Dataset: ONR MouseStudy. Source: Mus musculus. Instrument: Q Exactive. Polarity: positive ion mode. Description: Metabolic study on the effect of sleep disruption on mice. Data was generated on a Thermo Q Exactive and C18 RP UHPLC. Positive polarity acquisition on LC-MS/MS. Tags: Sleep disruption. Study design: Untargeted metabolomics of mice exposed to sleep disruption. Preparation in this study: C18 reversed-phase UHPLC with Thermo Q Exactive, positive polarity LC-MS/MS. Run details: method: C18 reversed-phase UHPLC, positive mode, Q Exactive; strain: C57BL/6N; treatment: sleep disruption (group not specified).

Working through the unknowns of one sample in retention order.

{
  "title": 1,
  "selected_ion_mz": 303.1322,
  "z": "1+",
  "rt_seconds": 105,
  "ions": {"70.0654": [37, "C4H8N+"], "72.0811": [18, "C4H10N+"], "84.0809": [39, "C5H10N+"], "86.0965": [70, "C5H12N+"], "132.1019": [21, "C6H14NO2+"], "137.0597": [21, "C8H9O2+"], "157.1336": 33, "195.0915": [75, "C13H11N2+"], "285.1227": [100, "C16H17N2O3+"], "303.1331": [85, "C16H19N2O4+ precursor"]}
}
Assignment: Best ion formula, uncertain: C16H19N2O4+. A better scan would help confirm this.

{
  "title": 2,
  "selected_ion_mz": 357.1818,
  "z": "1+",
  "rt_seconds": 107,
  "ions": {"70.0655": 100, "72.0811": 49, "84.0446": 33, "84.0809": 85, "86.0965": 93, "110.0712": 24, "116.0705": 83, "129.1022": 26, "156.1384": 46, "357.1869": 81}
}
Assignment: Fragments with one fitting formula: 156.1384 C9H18NO+, 116.0705 C5H10NO2+, 110.0712 C5H8N3+, 86.0965 C5H12N+, 84.0809 C5H10N+, 84.0446 C4H6NO+, 72.0811 C4H10N+, 70.0655 C4H8N+. Possible markers: 110.0712 (histidine immonium), 86.0965 (leucine or isoleucine immonium), 84.0809 (lysine or pipecolate immonium). Tentative formulas, best first: C20H25N2O4+, score 0.18.

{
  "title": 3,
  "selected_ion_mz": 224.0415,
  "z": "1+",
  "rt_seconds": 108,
  "ions": {"61.0111": [25, "C2H5S+"], "88.0216": [42, "C3H6NS+"], "93.0698": [8, "C7H9+"], "130.0322": [11, "C5H8NOS+"], "134.0269": [100, "C4H8NO2S+"], "161.1325": 10, "165.0547": 9, "176.0377": [7, "C6H10NO3S+"], "179.1178": 8, "207.1127": 7}
}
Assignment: Likely formula C7H13NO3S2 ([M+H]+, ion C7H14NO3S2+). Likely class: Carboxylic acids and derivatives.
Possible structures for C7H13NO3S2 [M+H]+ (probability): 2-acetamido-3-(methylsulfanylmethylsulfanyl)propanoic acid, CSCSCC(NC(C)=O)C(=O)O: 40%; 2-acetamido-4-(methyldisulfanyl)butanoic acid, CSSCCC(NC(C)=O)C(=O)O: 4%; not listed: 56%

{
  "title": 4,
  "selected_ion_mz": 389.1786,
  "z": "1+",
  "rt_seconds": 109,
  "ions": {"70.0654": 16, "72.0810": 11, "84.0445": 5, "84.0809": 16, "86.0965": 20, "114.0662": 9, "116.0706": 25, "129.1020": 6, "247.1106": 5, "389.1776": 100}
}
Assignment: Fragments with one fitting formula: 116.0706 C5H10NO2+, 86.0965 C5H12N+, 84.0809 C5H10N+, 84.0445 C4H6NO+, 72.0810 C4H10N+, 70.0654 C4H8N+. Possible markers: 86.0965 (leucine or isoleucine immonium), 84.0809 (lysine or pipecolate immonium), 84.0445 (glutamate or glutamine fragment).

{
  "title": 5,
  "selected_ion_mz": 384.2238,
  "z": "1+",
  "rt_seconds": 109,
  "ions": {"70.0654": 94, "72.0811": 53, "84.0809": 100, "86.0965": 69, "87.0441": [53, "C4H7O2+"], "89.0598": [75, "C4H9O2+"], "110.0713": 65, "116.0706": 84, "156.0769": 56, "367.1967": [72, "C16H31O9+"]}
}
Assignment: Best ion formula, uncertain: C16H34NO9+.

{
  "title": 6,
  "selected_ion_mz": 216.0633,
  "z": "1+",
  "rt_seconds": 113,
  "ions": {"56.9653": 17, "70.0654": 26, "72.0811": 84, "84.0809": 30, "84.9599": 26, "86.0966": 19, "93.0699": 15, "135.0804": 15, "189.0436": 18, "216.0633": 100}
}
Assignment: Best ion formula, uncertain: C10H11NNaO3+. This ion alone may not settle the call.

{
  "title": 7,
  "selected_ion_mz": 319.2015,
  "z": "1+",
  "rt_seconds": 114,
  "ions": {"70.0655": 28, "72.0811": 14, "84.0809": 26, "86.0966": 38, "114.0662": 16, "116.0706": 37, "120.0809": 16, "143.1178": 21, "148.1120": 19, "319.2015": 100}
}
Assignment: Fragments with one fitting formula: 148.1120 C10H14N+, 120.0809 C8H10N+, 116.0706 C5H10NO2+, 86.0966 C5H12N+, 84.0809 C5H10N+, 72.0811 C4H10N+, 70.0655 C4H8N+. Possible markers: 120.0809 (phenylalanine immonium), 86.0966 (leucine or isoleucine immonium), 84.0809 (lysine or pipecolate immonium). Tentative formulas, best first: C18H27N2O3+, score 0.23.

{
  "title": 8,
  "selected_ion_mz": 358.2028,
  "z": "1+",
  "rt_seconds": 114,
  "ions": {"70.0654": 24, "72.0811": 20, "84.0809": 22, "86.0965": 100, "87.0442": [11, "C4H7O2+"], "89.0598": 27, "103.0390": [43, "C4H7O3+"], "116.0706": 70, "133.0859": 18, "243.1339": 21}
}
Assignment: Best ion formula, uncertain: C21H28NO4+. The call may need more than this one scan.

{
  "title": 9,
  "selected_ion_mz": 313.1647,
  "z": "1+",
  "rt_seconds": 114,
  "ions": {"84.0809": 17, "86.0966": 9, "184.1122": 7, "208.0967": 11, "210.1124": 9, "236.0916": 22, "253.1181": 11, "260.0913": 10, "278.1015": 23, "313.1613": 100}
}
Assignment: Fragments with one fitting formula: 86.0966 C5H12N+, 84.0809 C5H10N+. Possible markers: 86.0966 (leucine or isoleucine immonium), 84.0809 (lysine or pipecolate immonium).

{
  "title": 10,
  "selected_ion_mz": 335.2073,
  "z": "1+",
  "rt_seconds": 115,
  "ions": {"70.0655": [15, "C4H8N+"], "84.0809": [13, "C5H10N+"], "86.0965": [15, "C5H12N+"], "116.0706": [24, "C5H10NO2+"], "120.0807": [21, "C8H10N+"], "188.0706": [21, "C11H10NO2+"], "274.1911": [20, "C16H24N3O+"], "289.2018": [88, "C16H25N4O+"], "290.2080": 16, "335.2072": [100, "C17H27N4O3+ precursor"]}
}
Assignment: Best ion formula, uncertain: C17H27N4O3+. A better scan would help confirm this.

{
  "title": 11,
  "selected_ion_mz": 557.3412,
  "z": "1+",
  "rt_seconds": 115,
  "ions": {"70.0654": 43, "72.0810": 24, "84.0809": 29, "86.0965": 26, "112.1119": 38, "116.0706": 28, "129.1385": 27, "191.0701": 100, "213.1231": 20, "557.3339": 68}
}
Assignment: Fragments with one fitting formula: 129.1385 C7H17N2+, 116.0706 C5H10NO2+, 112.1119 C7H14N+, 86.0965 C5H12N+, 84.0809 C5H10N+, 72.0810 C4H10N+, 70.0654 C4H8N+. Possible markers: 86.0965 (leucine or isoleucine immonium), 84.0809 (lysine or pipecolate immonium), 70.0654 (proline immonium).

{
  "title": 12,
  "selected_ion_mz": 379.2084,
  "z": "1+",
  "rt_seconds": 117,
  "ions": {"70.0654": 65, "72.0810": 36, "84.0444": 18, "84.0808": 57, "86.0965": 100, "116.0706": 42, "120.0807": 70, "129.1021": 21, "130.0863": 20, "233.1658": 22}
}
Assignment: Fragments with one fitting formula: 130.0863 C6H12NO2+, 120.0807 C8H10N+, 116.0706 C5H10NO2+, 86.0965 C5H12N+, 84.0808 C5H10N+, 84.0444 C4H6NO+, 72.0810 C4H10N+, 70.0654 C4H8N+. Possible markers: 120.0807 (phenylalanine immonium), 86.0965 (leucine or isoleucine immonium), 84.0808 (lysine or pipecolate immonium).

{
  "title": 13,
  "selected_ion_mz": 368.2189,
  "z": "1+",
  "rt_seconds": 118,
  "ions": {"70.0655": [79, "C4H8N+"], "72.0811": [47, "C4H10N+"], "84.0809": [82, "C5H10N+"], "86.0965": [100, "C5H12N+"], "110.0713": [51, "C5H8N3+"], "116.0706": [56, "C5H10NO2+"], "120.0809": [37, "C8H10N+"], "129.1019": [24, "C6H13N2O+"], "130.0860": [23, "C6H12NO2+"], "368.2169": [60, "C18H30N3O5+ precursor"]}
}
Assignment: Best ion formula, uncertain: C18H30N3O5+. This ion alone may not settle the call.

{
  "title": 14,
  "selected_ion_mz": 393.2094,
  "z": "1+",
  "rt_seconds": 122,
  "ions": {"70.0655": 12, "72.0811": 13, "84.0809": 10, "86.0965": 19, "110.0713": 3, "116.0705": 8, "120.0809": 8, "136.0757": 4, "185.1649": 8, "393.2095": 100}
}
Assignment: Fragments with one fitting formula: 136.0757 C8H10NO+, 120.0809 C8H10N+, 116.0705 C5H10NO2+, 86.0965 C5H12N+, 84.0809 C5H10N+, 72.0811 C4H10N+, 70.0655 C4H8N+. Possible markers: 136.0757 (tyrosine immonium), 120.0809 (phenylalanine immonium), 86.0965 (leucine or isoleucine immonium).

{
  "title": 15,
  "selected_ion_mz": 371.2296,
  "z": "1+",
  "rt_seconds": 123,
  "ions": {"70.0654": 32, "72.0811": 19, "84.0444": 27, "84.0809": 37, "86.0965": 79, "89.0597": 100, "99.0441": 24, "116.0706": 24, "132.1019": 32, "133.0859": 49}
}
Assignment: Fragments with one fitting formula: 132.1019 C6H14NO2+, 116.0706 C5H10NO2+, 99.0441 C5H7O2+, 89.0597 C4H9O2+, 86.0965 C5H12N+, 84.0809 C5H10N+, 84.0444 C4H6NO+, 72.0811 C4H10N+, 70.0654 C4H8N+. Possible markers: 89.0597 (polyethylene glycol unit), 86.0965 (leucine or isoleucine immonium), 84.0809 (lysine or pipecolate immonium). Tentative formulas, best first: C17H31N4O5+, score 0.08.

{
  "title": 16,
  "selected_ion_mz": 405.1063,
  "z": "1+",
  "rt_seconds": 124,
  "ions": {"70.0655": [16, "C4H8N+"], "72.0811": [15, "C4H10N+"], "84.0809": [14, "C5H10N+"], "86.0965": 18, "110.0714": 6, "116.0705": [11, "C5H10NO2+"], "120.0805": [6, "C8H10N+"], "156.0769": 8, "214.0474": [100, "C10H9NNaO3+"], "215.0508": 10}
}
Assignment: Best ion formula, uncertain: C20H18N2NaO6+.

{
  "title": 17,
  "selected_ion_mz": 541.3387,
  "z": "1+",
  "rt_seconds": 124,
  "ions": {"70.0654": [24, "C4H8N+"], "84.0809": [20, "C5H10N+"], "86.0965": [15, "C5H12N+"], "112.1121": [33, "C7H14N+"], "116.0707": [12, "C5H10NO2+"], "129.1385": [31, "C7H17N2+"], "191.0701": [100, "C11H11O3+"], "248.1276": [18, "C14H18NO3+"], "377.2538": [10, "C20H33N4O3+"], "541.3384": [68, "C30H45N4O5+ precursor"]}
}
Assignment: Likely formula C30H44N4O5 ([M+H]+, ion C30H45N4O5+).

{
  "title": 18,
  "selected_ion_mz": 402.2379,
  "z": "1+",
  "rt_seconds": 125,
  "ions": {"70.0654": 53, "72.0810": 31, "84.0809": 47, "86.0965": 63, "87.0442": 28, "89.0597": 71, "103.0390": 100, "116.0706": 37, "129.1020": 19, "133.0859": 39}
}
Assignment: Fragments with one fitting formula: 116.0706 C5H10NO2+, 103.0390 C4H7O3+, 89.0597 C4H9O2+, 87.0442 C4H7O2+, 86.0965 C5H12N+, 84.0809 C5H10N+, 72.0810 C4H10N+, 70.0654 C4H8N+. Possible markers: 89.0597 (polyethylene glycol unit), 86.0965 (leucine or isoleucine immonium), 84.0809 (lysine or pipecolate immonium).

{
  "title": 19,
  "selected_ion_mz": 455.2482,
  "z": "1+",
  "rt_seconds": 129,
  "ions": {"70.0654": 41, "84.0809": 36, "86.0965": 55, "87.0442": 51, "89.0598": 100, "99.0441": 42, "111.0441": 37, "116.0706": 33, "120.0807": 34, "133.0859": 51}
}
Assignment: Fragments with one fitting formula: 120.0807 C8H10N+, 116.0706 C5H10NO2+, 111.0441 C6H7O2+, 99.0441 C5H7O2+, 89.0598 C4H9O2+, 87.0442 C4H7O2+, 86.0965 C5H12N+, 84.0809 C5H10N+, 70.0654 C4H8N+. Possible markers: 120.0807 (phenylalanine immonium), 89.0598 (polyethylene glycol unit), 86.0965 (leucine or isoleucine immonium).

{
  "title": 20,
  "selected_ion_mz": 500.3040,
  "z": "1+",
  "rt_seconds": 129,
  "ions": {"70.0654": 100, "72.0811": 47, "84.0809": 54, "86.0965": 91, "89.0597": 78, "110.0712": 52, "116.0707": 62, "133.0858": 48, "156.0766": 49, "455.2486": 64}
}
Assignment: Fragments with one fitting formula: 156.0766 C6H10N3O2+, 116.0707 C5H10NO2+, 110.0712 C5H8N3+, 89.0597 C4H9O2+, 86.0965 C5H12N+, 84.0809 C5H10N+, 72.0811 C4H10N+, 70.0654 C4H8N+. Possible markers: 110.0712 (histidine immonium), 89.0597 (polyethylene glycol unit), 86.0965 (leucine or isoleucine immonium).

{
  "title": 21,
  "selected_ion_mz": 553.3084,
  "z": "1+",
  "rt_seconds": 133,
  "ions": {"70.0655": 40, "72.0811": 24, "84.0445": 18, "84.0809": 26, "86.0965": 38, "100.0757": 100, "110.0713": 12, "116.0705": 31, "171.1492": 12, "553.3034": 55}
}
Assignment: Fragments with one fitting formula: 116.0705 C5H10NO2+, 100.0757 C5H10NO+, 86.0965 C5H12N+, 84.0809 C5H10N+, 84.0445 C4H6NO+, 72.0811 C4H10N+, 70.0655 C4H8N+. Possible markers: 86.0965 (leucine or isoleucine immonium), 84.0809 (lysine or pipecolate immonium), 84.0445 (glutamate or glutamine fragment).

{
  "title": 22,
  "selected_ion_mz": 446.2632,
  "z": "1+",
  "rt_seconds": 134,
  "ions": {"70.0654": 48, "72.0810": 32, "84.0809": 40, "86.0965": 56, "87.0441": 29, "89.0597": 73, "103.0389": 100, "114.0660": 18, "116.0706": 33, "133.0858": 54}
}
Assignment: Fragments with one fitting formula: 116.0706 C5H10NO2+, 114.0660 C4H8N3O+, 103.0389 C4H7O3+, 89.0597 C4H9O2+, 87.0441 C4H7O2+, 86.0965 C5H12N+, 84.0809 C5H10N+, 72.0810 C4H10N+, 70.0654 C4H8N+. Possible markers: 89.0597 (polyethylene glycol unit), 86.0965 (leucine or isoleucine immonium), 84.0809 (lysine or pipecolate immonium). Tentative formulas, best first: C24H36N3O5+, score 0.44.

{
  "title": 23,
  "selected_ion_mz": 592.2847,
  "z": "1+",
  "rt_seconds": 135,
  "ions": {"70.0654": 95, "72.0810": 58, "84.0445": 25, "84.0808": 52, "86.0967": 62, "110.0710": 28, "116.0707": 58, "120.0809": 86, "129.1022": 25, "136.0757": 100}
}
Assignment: Fragments with one fitting formula: 136.0757 C8H10NO+, 120.0809 C8H10N+, 116.0707 C5H10NO2+, 110.0710 C5H8N3+, 86.0967 C5H12N+, 84.0808 C5H10N+, 84.0445 C4H6NO+, 72.0810 C4H10N+, 70.0654 C4H8N+. Possible markers: 136.0757 (tyrosine immonium), 120.0809 (phenylalanine immonium), 110.0710 (histidine immonium).

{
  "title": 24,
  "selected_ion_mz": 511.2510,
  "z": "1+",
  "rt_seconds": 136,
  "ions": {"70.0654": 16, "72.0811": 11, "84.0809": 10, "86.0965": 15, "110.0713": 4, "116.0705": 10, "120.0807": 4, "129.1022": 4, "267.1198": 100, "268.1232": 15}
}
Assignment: Fragments with one fitting formula: 116.0705 C5H10NO2+, 86.0965 C5H12N+, 84.0809 C5H10N+, 72.0811 C4H10N+, 70.0654 C4H8N+. Possible markers: 86.0965 (leucine or isoleucine immonium), 70.0654 (proline immonium).

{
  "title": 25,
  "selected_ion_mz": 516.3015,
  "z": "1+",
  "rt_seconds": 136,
  "ions": {"69.0338": [16, "C4H5O+"], "83.0492": [11, "C5H7O+"], "87.0441": [42, "C4H7O2+"], "89.0597": [100, "C4H9O2+"], "99.0440": [37, "C5H7O2+"], "111.0440": [27, "C6H7O2+"], "133.0859": [55, "C6H13O3+"], "155.0703": [24, "C8H11O3+"], "177.1121": [10, "C8H17O4+"], "499.2749": [21, "C22H43O12+"]}
}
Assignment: Best ion formula, uncertain: C22H46NO12+.
Possible structures for C22H42O12 [M+NH4]+ (probability): OCCOCCOCCOCCOC1COC2C(OCCOCCOCCOCCO)COC12: 28%; O=C(CCCCC(=O)OCCOCCOCCOCCO)OCCOCCOCCOCCO: 6%; OCCOCCOCCOCCOCCOC1COC2C(OCCOCCOCCO)COC12 (in silico): 3%; not listed: 63%

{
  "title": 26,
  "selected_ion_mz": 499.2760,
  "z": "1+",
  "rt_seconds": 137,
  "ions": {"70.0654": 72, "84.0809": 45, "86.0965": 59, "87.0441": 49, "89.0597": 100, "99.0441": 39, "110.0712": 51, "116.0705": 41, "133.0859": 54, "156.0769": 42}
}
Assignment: Fragments with one fitting formula: 133.0859 C6H13O3+, 116.0705 C5H10NO2+, 110.0712 C5H8N3+, 99.0441 C5H7O2+, 89.0597 C4H9O2+, 87.0441 C4H7O2+, 86.0965 C5H12N+, 84.0809 C5H10N+, 70.0654 C4H8N+. Possible markers: 133.0859 (polyethylene glycol unit), 110.0712 (histidine immonium), 89.0597 (polyethylene glycol unit). Tentative formulas, best first: C23H39N4O8+, score 0.15.

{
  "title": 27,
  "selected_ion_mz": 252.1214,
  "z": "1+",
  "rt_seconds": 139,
  "ions": {"81.0700": [10, "C6H9+"], "93.0699": [7, "C7H9+"], "95.0855": [11, "C7H11+"], "104.1068": [7, "C5H14NO+"], "107.0855": [7, "C8H11+"], "124.0757": [8, "C7H10NO+"], "133.1011": [9, "C10H13+"], "147.1168": 5, "233.1535": 8, "252.1204": [100, "C11H19NNaO4+ precursor"]}
}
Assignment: Best ion formula, uncertain: C11H19NNaO4+. This ion alone may not settle the call.

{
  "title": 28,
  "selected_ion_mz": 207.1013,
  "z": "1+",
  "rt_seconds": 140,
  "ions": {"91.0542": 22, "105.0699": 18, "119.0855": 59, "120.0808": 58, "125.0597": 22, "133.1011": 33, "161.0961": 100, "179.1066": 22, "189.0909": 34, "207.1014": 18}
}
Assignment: Mass differences fit H2O to 189.0909, CO to 179.1066, CH2O2 to 161.0961, C2H2O3 to 133.1011. Fragments with one fitting formula: 133.1011 C10H13+, 119.0855 C9H11+, 105.0699 C8H9+, 91.0542 C7H7+. Possible markers: 91.0542 (benzyl or tropylium).

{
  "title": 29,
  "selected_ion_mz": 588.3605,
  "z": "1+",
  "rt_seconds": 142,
  "ions": {"70.0654": 26, "86.0965": 30, "87.0441": [36, "C4H7O2+"], "89.0597": [100, "C4H9O2+"], "99.0442": [30, "C5H7O2+"], "111.0440": [21, "C6H7O2+"], "116.0704": 19, "133.0858": [62, "C6H13O3+"], "155.0701": [26, "C8H11O3+"], "543.3010": [21, "C24H47O13+"]}
}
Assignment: Best ion formula, uncertain: C26H54NO13+. A better scan would help confirm this.

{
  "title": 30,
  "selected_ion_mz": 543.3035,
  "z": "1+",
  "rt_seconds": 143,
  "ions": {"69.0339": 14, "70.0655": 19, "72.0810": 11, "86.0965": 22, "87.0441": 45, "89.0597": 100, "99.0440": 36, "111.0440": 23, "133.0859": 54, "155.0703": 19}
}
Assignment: Fragments with one fitting formula: 155.0703 C8H11O3+, 89.0597 C4H9O2+, 87.0441 C4H7O2+, 86.0965 C5H12N+, 72.0810 C4H10N+, 70.0655 C4H8N+, 69.0339 C4H5O+. Possible markers: 89.0597 (polyethylene glycol unit), 86.0965 (leucine or isoleucine immonium), 70.0655 (proline immonium).

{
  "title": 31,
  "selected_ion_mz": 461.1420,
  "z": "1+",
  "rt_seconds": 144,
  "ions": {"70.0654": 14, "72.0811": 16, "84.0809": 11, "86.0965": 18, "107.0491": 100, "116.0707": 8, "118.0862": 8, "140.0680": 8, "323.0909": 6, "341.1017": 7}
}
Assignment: Fragments with one fitting formula: 118.0862 C5H12NO2+, 116.0707 C5H10NO2+, 86.0965 C5H12N+, 84.0809 C5H10N+, 72.0811 C4H10N+, 70.0654 C4H8N+. Possible markers: 86.0965 (leucine or isoleucine immonium).

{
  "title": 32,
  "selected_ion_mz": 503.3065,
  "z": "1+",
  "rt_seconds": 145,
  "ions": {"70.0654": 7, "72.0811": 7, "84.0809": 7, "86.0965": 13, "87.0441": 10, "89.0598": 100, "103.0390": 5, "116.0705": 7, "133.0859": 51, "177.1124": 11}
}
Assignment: Fragments with one fitting formula: 116.0705 C5H10NO2+, 103.0390 C4H7O3+, 89.0598 C4H9O2+, 87.0441 C4H7O2+, 86.0965 C5H12N+, 84.0809 C5H10N+, 72.0811 C4H10N+, 70.0654 C4H8N+. Possible markers: 89.0598 (polyethylene glycol unit). Tentative formulas, best first: C23H43N4O8+, score 0.13.

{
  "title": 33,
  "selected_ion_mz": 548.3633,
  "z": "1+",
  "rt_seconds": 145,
  "ions": {"70.0654": [42, "C4H8N+"], "72.0812": [20, "C4H10N+"], "84.0809": [24, "C5H10N+"], "86.0965": [34, "C5H12N+"], "89.0597": [100, "C4H9O2+"], "110.0713": 18, "116.0707": [27, "C5H10NO2+"], "133.0858": [80, "C6H13O3+"], "177.1122": [23, "C8H17O4+"], "257.0898": [18, "C11H15NO6+•"]}
}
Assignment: Best ion formula, uncertain: C24H54NO12+.

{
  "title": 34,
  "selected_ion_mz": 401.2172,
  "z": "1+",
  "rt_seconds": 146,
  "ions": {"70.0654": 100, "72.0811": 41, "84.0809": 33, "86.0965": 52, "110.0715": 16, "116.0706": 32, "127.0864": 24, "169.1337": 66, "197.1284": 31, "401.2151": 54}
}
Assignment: Fragments with one fitting formula: 169.1337 C9H17N2O+, 116.0706 C5H10NO2+, 86.0965 C5H12N+, 84.0809 C5H10N+, 72.0811 C4H10N+, 70.0654 C4H8N+. Possible markers: 86.0965 (leucine or isoleucine immonium), 84.0809 (lysine or pipecolate immonium), 70.0654 (proline immonium). Tentative formulas, best first: C21H29N4O4+, score 0.09.
